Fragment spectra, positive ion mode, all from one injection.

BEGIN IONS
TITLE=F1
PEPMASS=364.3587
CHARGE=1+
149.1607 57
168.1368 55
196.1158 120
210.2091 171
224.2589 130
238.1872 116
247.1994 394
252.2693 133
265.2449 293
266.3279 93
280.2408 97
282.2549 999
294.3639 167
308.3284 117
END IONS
Tentative composition C24H46NO+. This scan alone may not settle the call. Much of the strong signal is not assigned to this ion. Observed at 13.0 min.

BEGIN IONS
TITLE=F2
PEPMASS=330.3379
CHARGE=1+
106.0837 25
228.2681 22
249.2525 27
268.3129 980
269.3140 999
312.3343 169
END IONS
Tentative composition C20H44NO2+. Much of the strong signal is not assigned to this ion. Observed at 13.4 min.

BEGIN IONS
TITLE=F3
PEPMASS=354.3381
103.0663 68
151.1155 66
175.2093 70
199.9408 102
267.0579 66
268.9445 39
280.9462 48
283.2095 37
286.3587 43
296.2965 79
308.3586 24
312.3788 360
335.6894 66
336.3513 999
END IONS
Ion formula C22H44NO2+; adduct and structure open. This scan alone may not settle the call. Much of the strong signal is not assigned to this ion. Observed at 13.3 min.

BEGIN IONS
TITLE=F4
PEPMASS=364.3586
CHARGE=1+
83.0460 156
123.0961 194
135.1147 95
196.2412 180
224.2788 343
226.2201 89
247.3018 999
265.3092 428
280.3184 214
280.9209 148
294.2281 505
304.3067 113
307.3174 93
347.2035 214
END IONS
Tentative composition C24H46NO+. This scan alone may not settle the call. Much of the strong signal is not assigned to this ion. Observed at 13.2 min.

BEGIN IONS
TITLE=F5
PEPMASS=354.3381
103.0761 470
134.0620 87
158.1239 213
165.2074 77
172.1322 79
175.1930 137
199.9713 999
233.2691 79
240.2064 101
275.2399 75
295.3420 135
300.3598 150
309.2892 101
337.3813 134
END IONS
Tentative composition C22H44NO2+. This scan alone may not settle the call. Much of the strong signal is not assigned to this ion. Observed at 13.6 min.

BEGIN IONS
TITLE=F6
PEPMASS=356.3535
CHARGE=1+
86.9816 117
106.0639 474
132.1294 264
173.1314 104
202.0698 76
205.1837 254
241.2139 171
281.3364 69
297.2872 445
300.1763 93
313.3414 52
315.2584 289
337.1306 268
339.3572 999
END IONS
Tentative composition C22H46NO2+. Much of the strong signal is not assigned to this ion. Observed at 13.5 min.

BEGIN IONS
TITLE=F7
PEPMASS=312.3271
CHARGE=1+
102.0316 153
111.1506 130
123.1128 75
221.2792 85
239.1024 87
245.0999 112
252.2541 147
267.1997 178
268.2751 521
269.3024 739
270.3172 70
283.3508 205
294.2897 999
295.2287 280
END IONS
Tentative composition C20H42NO+. This scan alone may not settle the call. Much of the strong signal is not assigned to this ion. Observed at 13.2 min.

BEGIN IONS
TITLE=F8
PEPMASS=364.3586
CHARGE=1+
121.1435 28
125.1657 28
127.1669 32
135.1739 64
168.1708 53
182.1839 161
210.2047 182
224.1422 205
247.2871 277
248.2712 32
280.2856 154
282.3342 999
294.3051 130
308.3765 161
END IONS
Tentative composition C24H46NO+. This scan alone may not settle the call. Much of the strong signal is not assigned to this ion. Observed at 12.8 min.

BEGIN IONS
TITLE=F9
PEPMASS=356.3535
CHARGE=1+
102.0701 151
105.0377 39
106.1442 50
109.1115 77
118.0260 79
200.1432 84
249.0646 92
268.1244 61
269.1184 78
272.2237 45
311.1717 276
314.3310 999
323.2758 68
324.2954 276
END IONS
Tentative composition C22H46NO2+. Much of the strong signal is not assigned to this ion. Observed at 13.2 min.

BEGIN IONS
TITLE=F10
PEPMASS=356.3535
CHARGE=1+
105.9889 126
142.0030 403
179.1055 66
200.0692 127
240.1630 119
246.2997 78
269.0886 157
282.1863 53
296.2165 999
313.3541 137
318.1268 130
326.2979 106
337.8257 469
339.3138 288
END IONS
Ion formula C22H46NO2+; adduct and structure open. Much of the strong signal is not assigned to this ion. Observed at 13.3 min.

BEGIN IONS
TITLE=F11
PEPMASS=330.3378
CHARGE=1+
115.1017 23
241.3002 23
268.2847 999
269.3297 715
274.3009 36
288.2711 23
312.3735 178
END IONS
Tentative composition C20H44NO2+. This scan alone may not settle the call. Much of the strong signal is not assigned to this ion. Observed at 13.0 min.

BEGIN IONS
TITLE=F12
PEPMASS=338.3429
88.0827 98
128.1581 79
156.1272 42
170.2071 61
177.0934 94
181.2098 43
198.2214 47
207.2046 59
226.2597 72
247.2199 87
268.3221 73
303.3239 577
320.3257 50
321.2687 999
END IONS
Ion formula C22H44NO+; adduct and structure open. This scan alone may not settle the call. Much of the strong signal is not assigned to this ion. Observed at 13.1 min.

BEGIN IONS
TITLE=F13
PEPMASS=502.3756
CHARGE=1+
121.0652 419 C8H9O+
133.0865 999
147.0816 69 C10H11O+
149.0969 61 C10H13O+
165.0917 480 C10H13O2+
177.1137 153
209.1190 179
247.2065 332 C17H27O+
273.2241 75
277.3085 101
291.2328 708
292.9294 65
359.2084 302 C18H31O7+
423.1938 60
END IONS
[M+NH4]+ of C27H48O7; a weak lead is CCCCCCCCCc1ccc(OCCOCCOCCOCCOCCOCCO)cc1 or something close to it. Likely class: Benzene and substituted derivatives. Observed at 13.2 min.
Structure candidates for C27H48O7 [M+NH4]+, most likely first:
CCCCCCCCCc1ccc(OCCOCCOCCOCCOCCOCCO)cc1: 37%
CCCCCCC(C)(C)c1ccc(OCCOCCOCCOCCOCCOCCO)cc1: 29%
CCC(C)CCC(CC)c1ccc(OCCOCCOCCOCCOCCOCCO)cc1: 4%
not listed: 30%

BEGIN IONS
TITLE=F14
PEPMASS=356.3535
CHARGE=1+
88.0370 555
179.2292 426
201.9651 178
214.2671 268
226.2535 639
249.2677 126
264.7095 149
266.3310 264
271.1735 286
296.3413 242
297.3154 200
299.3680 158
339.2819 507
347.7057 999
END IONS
C22H46NO2+; most likely C22H45NO2 as [M+H]+. No structure assigned. Much of the strong signal is not assigned to this ion. Observed at 13.7 min.

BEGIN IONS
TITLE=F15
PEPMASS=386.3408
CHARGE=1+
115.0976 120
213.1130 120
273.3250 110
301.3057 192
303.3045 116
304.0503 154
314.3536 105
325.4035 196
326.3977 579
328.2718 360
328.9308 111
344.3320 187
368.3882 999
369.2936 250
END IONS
Tentative composition C24H45NNaO+. This ion alone may not settle the call. Much of the strong signal is not assigned to this ion. Observed at 13.0 min.

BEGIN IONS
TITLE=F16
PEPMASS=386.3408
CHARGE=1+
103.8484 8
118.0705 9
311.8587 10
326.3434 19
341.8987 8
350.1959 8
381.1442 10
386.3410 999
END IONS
Tentative composition C24H45NNaO+. This ion alone may not settle the call. Observed at 13.0 min.

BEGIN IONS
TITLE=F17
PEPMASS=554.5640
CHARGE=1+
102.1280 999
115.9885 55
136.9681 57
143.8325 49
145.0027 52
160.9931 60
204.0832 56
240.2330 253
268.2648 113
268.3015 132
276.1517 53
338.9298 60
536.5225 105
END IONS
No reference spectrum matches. Ranked ion formulas (unconfirmed): C34H72N3O2+, score 0.22. Small ions: 102.1280 C6H16N+. Observed at 12.9 min.

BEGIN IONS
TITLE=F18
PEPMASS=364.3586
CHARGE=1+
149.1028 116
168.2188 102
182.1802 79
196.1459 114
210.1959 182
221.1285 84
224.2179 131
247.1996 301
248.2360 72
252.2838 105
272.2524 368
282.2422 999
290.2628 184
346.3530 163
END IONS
Tentative composition C24H46NO+. This scan alone may not settle the call. Much of the strong signal is not assigned to this ion. Observed at 13.5 min.

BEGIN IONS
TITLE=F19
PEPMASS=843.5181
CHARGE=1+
103.0392 134 C4H7O3+
119.0862 52 C9H11+
120.9666 462
135.1174 53 C10H15+
195.0038 111 C3H9NaO6P+
339.2903 908 C21H39O3+
361.2732 85 C21H38NaO3+
385.2750 664 C25H37O3+
407.2570 693
425.2705 87 C27H37O4+
459.2485 454 C21H41NaO7P+
487.2188 68
505.2341 999 C25H39NaO7P+
528.0594 49
END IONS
Tentative composition C46H77NaO10P+. Observed at 13.8 min.

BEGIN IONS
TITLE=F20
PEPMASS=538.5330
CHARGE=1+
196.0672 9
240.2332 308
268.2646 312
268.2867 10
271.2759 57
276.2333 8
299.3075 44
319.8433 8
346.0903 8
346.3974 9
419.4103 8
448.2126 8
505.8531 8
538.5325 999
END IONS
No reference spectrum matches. Ranked ion formulas (unconfirmed): C33H68N3O2+, score 0.23. Observed at 13.6 min.

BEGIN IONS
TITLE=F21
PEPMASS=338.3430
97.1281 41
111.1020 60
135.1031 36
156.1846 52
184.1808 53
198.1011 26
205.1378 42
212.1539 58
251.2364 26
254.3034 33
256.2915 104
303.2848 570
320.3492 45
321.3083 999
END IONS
Ion formula C22H44NO+; adduct and structure open. This scan alone may not settle the call. Much of the strong signal is not assigned to this ion. Observed at 13.3 min.

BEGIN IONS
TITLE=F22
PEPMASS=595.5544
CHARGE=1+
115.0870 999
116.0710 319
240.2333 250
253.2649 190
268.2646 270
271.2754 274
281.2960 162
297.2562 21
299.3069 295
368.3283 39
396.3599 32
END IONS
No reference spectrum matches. Ranked ion formulas (unconfirmed): C35H71N4O3+, score 0.34. Small ions: 116.0710 C5H10NO2+, 115.0870 C5H11N2O+. Observed at 13.4 min.

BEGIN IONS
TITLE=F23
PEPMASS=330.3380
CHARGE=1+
115.0533 34
187.0442 37
247.2755 44
268.2645 999 C17H34NO+ loss of C3H10O
269.2466 804
287.8610 26
312.3542 143
313.3246 24
END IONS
Tentative composition C20H44NO2+. This scan alone may not settle the call. Observed at 13.7 min.

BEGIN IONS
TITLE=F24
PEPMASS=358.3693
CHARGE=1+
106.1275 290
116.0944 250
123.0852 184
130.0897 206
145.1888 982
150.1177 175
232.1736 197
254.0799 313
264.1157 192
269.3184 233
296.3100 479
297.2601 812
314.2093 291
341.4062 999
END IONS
Tentative composition C22H48NO2+. Observed at 13.5 min.

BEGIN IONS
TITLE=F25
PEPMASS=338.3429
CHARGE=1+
97.1021 6 C7H13+
256.2648 132 C16H34NO+ loss of C6H10
321.3186 8
338.3432 999 C22H44NO+ (precursor)
END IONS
C22H44NO+; most likely C22H43NO as [M+H]+. No structure assigned. Observed at 12.8 min.
Structure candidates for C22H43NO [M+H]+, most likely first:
N-cyclohexylhexadecanamide, CCCCCCCCCCCCCCCC(=O)NC1CCCCC1: 11%
not listed: 89%

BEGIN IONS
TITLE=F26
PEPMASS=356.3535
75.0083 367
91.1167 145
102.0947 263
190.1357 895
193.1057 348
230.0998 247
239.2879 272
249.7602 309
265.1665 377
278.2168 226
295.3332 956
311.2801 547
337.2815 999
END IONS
Tentative composition C22H46NO2+. Observed at 12.8 min.

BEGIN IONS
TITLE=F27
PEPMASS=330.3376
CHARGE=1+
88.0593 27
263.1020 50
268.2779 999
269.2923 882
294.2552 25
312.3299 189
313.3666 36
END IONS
Ion formula C20H44NO2+; adduct and structure open. Observed at 13.2 min.

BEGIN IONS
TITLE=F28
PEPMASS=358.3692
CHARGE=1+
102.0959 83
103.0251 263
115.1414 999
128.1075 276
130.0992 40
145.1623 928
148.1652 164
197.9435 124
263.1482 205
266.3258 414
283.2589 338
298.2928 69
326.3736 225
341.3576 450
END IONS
Tentative composition C22H48NO2+. Observed at 13.4 min.

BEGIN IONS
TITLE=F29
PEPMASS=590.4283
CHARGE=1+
121.0656 172 C8H9O+
133.0864 999
147.0816 69 C10H11O+
165.0915 336 C10H13O2+
177.1127 214
209.1195 106
247.2071 446 C17H27O+
257.7838 60
291.2327 731 C19H31O2+
350.8973 88
370.3894 61
468.8849 60
479.5762 64
527.3786 57
END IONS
[M+NH4]+ of C31H56O9; a weak lead is CCCCCCCCCc1ccc(OCCOCCOCCOCCOCCOCCOCCOCCO)cc1 or something close to it. Observed at 13.3 min.
Structure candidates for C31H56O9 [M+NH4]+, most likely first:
CCCCCCCCCc1ccc(OCCOCCOCCOCCOCCOCCOCCOCCO)cc1: 34%
CCC(C)CCC(CC)c1ccc(OCCOCCOCCOCCOCCOCCOCCOCCO)cc1: 4%
CCCCCCC(C)(C)c1ccc(OCCOCCOCCOCCOCCOCCOCCOCCO)cc1: 4%
CCCCC(CCCC)c1ccc(OCCOCCOCCOCCOCCOCCOCCOCCO)cc1: 3%
not listed: 55%

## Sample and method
Sample origin: Homo sapiens
Instrument: LTQ Orbitrap Velos
Preparation in this study: Bligh-Dyer chloroform/methanol/water extraction with internal standards; reverse-phase CSH C18 LC-MS/MS on Velos Orbitrap, positive mode, 34 min gradient.
Sample metadata: treatment: viral protein NSP5 C145A mutant plasmid; time: 48 h; material: cells; strain: HEK293T
Title: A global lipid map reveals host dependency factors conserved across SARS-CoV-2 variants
